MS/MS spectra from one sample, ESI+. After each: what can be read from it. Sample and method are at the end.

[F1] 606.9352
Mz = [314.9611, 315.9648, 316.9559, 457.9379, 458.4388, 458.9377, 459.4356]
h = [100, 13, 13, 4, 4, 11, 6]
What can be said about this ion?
Reads as inorganic or metal-containing ion. RT = 10.7 min

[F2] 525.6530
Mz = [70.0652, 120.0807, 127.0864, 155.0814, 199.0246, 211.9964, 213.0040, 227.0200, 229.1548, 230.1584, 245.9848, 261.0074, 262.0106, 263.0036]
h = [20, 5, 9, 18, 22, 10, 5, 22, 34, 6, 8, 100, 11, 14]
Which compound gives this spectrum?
Fragments with one fitting formula: 155.0814 C7H11N2O2+, 127.0864 C6H11N2O+, 120.0807 C8H10N+, 70.0652 C4H8N+. Often a marker: 70.0652 (proline immonium); isomers are possible. No confident formula. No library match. RT = 10.4 min

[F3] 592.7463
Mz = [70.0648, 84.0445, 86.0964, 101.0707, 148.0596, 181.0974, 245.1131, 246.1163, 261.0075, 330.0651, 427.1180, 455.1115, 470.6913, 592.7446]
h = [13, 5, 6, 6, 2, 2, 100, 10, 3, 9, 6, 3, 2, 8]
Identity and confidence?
Fragments with one fitting formula: 101.0707 C4H9N2O+, 86.0964 C5H12N+, 70.0648 C4H8N+. No confident formula. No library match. RT = 10.0 min

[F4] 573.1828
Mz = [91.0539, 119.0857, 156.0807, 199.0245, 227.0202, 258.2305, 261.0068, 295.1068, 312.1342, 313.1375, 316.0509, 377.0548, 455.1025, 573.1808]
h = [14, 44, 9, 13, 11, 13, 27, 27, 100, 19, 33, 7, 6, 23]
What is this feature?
Fragments with one fitting formula: 156.0807 C11H10N+, 119.0857 C9H11+, 91.0539 C7H7+. No confident formula. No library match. RT = 10.2 min

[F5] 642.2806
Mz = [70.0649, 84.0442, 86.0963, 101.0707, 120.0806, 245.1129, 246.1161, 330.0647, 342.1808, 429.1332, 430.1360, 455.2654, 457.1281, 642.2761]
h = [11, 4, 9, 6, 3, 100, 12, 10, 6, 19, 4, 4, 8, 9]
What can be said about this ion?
Fragments with one fitting formula: 101.0707 C4H9N2O+, 86.0963 C5H12N+, 70.0649 C4H8N+. Candidate ion formulas, none certain: C34H41N3NaO8+, score 0.21. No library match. RT = 10.6 min

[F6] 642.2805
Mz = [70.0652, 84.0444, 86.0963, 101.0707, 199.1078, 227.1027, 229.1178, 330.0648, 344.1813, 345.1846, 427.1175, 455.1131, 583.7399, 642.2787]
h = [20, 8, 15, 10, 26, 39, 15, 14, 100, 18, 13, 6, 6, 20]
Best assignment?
Fragments with one fitting formula: 101.0707 C4H9N2O+, 86.0963 C5H12N+, 84.0444 C4H6NO+, 70.0652 C4H8N+. Often a marker: 70.0652 (proline immonium); isomers are possible. No confident formula. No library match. RT = 10.4 min

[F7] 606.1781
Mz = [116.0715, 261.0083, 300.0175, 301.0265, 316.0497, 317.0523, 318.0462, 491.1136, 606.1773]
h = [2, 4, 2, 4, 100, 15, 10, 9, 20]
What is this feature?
Candidate ion formulas, none certain: C19H38NNaO17P+, score 0.29. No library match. RT = 10.3 min

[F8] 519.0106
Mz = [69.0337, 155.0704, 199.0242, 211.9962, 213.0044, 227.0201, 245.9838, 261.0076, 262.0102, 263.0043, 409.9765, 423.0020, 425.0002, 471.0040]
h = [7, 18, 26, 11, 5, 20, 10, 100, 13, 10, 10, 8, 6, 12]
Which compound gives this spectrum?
Fragments with one fitting formula: 155.0704 C8H11O3+, 69.0337 C4H5O+. No confident formula. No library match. RT = 10.3 min

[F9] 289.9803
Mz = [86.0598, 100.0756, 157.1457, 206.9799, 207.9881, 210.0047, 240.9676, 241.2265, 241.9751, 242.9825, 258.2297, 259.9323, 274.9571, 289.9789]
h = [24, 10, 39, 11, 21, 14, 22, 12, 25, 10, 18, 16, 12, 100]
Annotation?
Reads as inorganic or metal-containing ion. This scan alone may not settle the call. RT = 10.1 min

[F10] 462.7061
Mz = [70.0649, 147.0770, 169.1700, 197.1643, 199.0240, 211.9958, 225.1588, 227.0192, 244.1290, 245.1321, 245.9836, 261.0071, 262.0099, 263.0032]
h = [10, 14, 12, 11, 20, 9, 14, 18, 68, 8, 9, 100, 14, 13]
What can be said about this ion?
Fragments with one fitting formula: 169.1700 C10H21N2+, 70.0649 C4H8N+. No confident formula. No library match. RT = 10.2 min

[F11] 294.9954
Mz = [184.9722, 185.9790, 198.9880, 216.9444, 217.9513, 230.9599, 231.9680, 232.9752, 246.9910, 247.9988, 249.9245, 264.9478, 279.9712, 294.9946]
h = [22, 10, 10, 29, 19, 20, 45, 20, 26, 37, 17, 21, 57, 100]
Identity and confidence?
Reads as inorganic or metal-containing ion. RT = 10.0 min

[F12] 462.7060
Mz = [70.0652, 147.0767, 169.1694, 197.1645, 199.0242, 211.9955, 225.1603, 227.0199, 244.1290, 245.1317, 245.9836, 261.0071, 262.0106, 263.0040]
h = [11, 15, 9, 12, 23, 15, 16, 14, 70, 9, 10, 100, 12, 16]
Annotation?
Fragments with one fitting formula: 169.1694 C10H21N2+, 147.0767 C5H11N2O3+, 70.0652 C4H8N+. No confident formula. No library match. RT = 10.2 min

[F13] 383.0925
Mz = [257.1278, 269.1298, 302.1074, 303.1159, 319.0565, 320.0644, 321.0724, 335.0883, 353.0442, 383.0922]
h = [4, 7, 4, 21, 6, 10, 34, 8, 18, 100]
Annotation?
Mass differences fit CH4S to 335.0883. Candidate ion formulas, none certain: C16H19N2O7S+, score 0.11. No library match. RT = 10.4 min

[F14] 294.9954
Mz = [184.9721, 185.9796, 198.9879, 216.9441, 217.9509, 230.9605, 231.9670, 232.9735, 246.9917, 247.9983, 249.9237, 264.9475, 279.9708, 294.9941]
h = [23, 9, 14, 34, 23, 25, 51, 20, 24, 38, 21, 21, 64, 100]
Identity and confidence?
Reads as inorganic or metal-containing ion. RT = 10.1 min

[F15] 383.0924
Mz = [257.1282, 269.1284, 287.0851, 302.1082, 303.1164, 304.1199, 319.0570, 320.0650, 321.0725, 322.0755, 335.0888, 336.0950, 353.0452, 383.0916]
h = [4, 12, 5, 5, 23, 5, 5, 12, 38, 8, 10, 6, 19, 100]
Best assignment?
Mass differences fit CH4S to 335.0888. No confident formula. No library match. RT = 10.2 min

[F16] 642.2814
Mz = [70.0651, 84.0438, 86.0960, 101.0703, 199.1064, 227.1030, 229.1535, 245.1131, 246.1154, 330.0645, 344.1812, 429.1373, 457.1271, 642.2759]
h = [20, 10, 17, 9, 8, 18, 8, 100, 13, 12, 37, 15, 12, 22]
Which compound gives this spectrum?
Fragments with one fitting formula: 101.0703 C4H9N2O+, 86.0960 C5H12N+, 84.0438 C4H6NO+, 70.0651 C4H8N+. Often a marker: 86.0960 (leucine or isoleucine immonium), 70.0651 (proline immonium); isomers are possible. No confident formula. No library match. RT = 10.5 min

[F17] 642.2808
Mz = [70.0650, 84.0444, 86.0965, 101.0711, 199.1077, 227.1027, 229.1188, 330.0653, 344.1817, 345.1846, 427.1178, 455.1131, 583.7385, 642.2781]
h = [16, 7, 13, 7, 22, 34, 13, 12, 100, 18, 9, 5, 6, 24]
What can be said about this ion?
Fragments with one fitting formula: 101.0711 C4H9N2O+, 86.0965 C5H12N+, 84.0444 C4H6NO+, 70.0650 C4H8N+. Often a marker: 70.0650 (proline immonium); isomers are possible. No confident formula. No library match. RT = 10.4 min

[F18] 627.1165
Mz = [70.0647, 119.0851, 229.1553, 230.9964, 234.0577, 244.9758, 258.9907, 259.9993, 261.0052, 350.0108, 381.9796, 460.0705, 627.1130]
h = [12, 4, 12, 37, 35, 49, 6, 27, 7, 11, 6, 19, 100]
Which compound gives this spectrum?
Fragments with one fitting formula: 119.0851 C9H11+, 70.0647 C4H8N+. Often a marker: 70.0647 (proline immonium); isomers are possible. No confident formula. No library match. RT = 10.1 min

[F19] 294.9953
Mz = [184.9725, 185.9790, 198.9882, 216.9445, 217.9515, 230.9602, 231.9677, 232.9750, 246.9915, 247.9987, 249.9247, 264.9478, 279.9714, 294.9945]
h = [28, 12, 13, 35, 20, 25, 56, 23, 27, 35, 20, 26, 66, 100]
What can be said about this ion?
Reads as inorganic or metal-containing ion. RT = 10.0 min

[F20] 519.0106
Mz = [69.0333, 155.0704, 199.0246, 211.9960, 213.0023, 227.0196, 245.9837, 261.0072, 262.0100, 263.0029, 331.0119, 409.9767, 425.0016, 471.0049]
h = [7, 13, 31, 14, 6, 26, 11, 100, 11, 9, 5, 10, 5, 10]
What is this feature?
Fragments with one fitting formula: 155.0704 C8H11O3+, 69.0333 C4H5O+. No confident formula. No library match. RT = 10.3 min

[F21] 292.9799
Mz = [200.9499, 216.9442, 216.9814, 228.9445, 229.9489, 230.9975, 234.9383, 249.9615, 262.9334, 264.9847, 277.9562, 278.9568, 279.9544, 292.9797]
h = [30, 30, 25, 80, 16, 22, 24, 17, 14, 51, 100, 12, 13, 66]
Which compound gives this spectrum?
Reads as inorganic or metal-containing ion. RT = 10.5 min

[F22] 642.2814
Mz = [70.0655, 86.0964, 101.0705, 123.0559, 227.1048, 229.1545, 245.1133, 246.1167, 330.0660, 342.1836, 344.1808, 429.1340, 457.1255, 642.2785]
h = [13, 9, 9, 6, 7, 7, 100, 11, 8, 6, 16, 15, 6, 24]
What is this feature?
Fragments with one fitting formula: 101.0705 C4H9N2O+, 86.0964 C5H12N+, 70.0655 C4H8N+. No confident formula. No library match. RT = 10.5 min

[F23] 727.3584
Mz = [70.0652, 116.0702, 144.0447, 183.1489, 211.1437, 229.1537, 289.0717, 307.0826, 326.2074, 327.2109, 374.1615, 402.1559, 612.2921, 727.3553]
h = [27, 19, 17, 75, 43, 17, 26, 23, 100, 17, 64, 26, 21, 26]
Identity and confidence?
Fragments with one fitting formula: 116.0702 C5H10NO2+, 70.0652 C4H8N+. Often a marker: 70.0652 (proline immonium); isomers are possible. No confident formula. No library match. RT = 10.3 min

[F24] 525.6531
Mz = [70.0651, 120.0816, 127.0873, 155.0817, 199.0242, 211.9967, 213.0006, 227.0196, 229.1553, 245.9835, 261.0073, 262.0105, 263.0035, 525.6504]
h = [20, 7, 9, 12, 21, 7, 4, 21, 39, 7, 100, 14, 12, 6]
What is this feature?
Fragments with one fitting formula: 155.0817 C7H11N2O2+, 70.0651 C4H8N+. Often a marker: 70.0651 (proline immonium); isomers are possible. No confident formula. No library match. RT = 10.3 min

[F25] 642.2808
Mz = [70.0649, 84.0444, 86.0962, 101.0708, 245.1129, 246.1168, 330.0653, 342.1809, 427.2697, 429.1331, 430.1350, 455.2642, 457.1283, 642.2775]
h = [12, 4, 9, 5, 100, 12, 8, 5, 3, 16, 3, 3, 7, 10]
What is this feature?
Fragments with one fitting formula: 101.0708 C4H9N2O+, 86.0962 C5H12N+, 70.0649 C4H8N+. No confident formula. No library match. RT = 10.6 min

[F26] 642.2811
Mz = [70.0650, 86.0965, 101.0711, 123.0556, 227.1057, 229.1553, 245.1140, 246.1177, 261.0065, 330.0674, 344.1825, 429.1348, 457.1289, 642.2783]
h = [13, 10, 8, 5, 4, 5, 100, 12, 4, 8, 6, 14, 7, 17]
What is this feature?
Fragments with one fitting formula: 123.0556 C6H7N2O+, 101.0711 C4H9N2O+, 86.0965 C5H12N+, 70.0650 C4H8N+. No confident formula. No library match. RT = 10.5 min

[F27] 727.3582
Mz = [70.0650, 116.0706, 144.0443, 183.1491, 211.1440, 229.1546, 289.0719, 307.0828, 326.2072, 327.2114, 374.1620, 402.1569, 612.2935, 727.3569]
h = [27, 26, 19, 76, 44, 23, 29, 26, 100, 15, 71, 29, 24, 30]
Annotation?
Fragments with one fitting formula: 116.0706 C5H10NO2+, 70.0650 C4H8N+. Often a marker: 70.0650 (proline immonium); isomers are possible. No confident formula. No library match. RT = 10.3 min

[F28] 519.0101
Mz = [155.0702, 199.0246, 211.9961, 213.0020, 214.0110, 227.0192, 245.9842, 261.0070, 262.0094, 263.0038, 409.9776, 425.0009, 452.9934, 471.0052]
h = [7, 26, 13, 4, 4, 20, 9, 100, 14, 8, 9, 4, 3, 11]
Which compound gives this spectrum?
Mass differences fit CH4S to 471.0052. Fragments with one fitting formula: 155.0702 C8H11O3+. No confident formula. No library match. RT = 10.4 min

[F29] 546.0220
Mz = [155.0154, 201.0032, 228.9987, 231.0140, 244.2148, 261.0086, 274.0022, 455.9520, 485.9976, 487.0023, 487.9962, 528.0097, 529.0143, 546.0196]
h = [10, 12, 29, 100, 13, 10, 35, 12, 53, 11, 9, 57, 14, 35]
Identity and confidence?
Mass differences fit H2O to 528.0097. No confident formula. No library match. RT = 10.1 min

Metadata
Organism: Burkholderia
MS platform: impact
This injection: medium: LB; strain: Burkholderia cenocepacia K56-2; extract: solid-phase extraction; genotype: hmgA variant
Title: Burkholderia trimethoprim LB
